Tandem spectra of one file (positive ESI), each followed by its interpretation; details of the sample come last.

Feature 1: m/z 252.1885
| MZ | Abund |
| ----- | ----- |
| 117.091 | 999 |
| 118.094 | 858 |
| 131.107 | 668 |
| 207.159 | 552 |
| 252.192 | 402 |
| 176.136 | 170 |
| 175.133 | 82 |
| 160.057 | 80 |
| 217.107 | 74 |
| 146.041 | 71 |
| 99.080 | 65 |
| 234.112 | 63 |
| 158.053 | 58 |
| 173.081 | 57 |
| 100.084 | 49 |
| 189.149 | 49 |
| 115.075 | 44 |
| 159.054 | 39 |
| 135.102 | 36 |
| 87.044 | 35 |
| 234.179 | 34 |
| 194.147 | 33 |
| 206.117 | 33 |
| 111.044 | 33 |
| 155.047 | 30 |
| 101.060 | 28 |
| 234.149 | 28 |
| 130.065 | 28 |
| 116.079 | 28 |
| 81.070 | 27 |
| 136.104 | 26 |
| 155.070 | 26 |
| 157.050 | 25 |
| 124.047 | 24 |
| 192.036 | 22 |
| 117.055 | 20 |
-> No annotation. Retention time: 4.6 min.

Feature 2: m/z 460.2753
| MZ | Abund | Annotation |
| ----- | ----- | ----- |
| 117.055 | 999 | C5H9O3+ |
| 89.060 | 772 | C4H9O2+ (*CCOCCO) |
| 133.086 | 568 | C6H13O3+ (*CCOCCOCCO) |
| 99.080 | 139 | C6H11O+ |
| 443.291 | 134 |  |
| 177.112 | 126 | C8H17O4+ (*CCOCCOCCOCCO) |
| 161.081 | 108 | C7H13O4+ |
| 87.044 | 105 | C4H7O2+ |
| 407.132 | 51 |  |
| 425.138 | 49 |  |
| 379.137 | 46 |  |
| 327.201 | 37 |  |
| 81.070 | 37 |  |
| 361.127 | 35 |  |
| 131.070 | 35 |  |
| 407.171 | 28 |  |
| 389.160 | 27 |  |
| 361.165 | 25 |  |
| 365.123 | 25 |  |
| 389.121 | 24 |  |
| 333.133 | 24 |  |
| 221.138 | 23 |  |
| 397.150 | 23 |  |
| 315.122 | 22 |  |
| 343.154 | 22 |  |
| 103.039 | 21 |  |
| 347.111 | 21 |  |
-> Likely COC(=O)COCCOCCOCCOCCOCCOCCOCCOCCO (C19H38O11, [M+NH4]+). Retention time: 4.7 min.
Structure candidates for C19H38O11 [M+NH4]+, most likely first: COC(=O)COCCOCCOCCOCCOCCOCCOCCOCCO 71%; O=C(O)CCOCCOCCOCCOCCOCCOCCOCCOCCO 5%; not listed 24%

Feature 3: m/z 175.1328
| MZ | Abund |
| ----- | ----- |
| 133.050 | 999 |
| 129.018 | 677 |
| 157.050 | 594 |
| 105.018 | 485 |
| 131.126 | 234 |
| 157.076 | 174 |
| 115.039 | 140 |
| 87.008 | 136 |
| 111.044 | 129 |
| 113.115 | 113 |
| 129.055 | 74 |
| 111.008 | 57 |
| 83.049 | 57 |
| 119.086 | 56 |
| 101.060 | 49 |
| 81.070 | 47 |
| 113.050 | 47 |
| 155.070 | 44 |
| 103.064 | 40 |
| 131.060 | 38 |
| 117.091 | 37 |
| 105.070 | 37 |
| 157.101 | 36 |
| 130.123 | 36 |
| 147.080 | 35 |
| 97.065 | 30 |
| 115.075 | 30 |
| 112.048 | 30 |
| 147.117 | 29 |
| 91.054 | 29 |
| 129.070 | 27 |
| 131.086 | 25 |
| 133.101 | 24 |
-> Best ion formula, uncertain: C9H19O3+. A better scan would help confirm this. Some main peaks are unassigned, so the spectrum may be mixed. Retention time: 4.7 min.

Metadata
Source given for the study: environmental samples
Acquired on: Q Exactive
Study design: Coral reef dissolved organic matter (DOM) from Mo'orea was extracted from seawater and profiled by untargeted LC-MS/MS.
Method: Q Exactive LC-MS/MS, PPL extract
Setting: coral reef, Mo'orea
Material: seawater DOM (PPL extract)
Study: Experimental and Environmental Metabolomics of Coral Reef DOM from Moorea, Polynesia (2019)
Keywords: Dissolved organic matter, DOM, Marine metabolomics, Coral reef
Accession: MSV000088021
